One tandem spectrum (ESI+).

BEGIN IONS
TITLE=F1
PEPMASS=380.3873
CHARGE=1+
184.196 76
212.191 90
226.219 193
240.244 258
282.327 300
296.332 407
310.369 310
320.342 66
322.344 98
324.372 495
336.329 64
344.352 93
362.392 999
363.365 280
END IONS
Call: Tentative composition C25H50NO+. RT 1862 s.

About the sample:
Species: Homo sapiens
Mass spectrometer: LTQ Orbitrap Velos
Preparation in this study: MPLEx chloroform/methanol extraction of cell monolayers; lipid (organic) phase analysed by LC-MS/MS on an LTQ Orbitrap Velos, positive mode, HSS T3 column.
Sample: time: 36 h; material: primary human airway epithelial cells; method: lipidomics LC-MS/MS positive mode, HSS T3 column, LTQ Orbitrap Velos; treatment: mock infection
Title: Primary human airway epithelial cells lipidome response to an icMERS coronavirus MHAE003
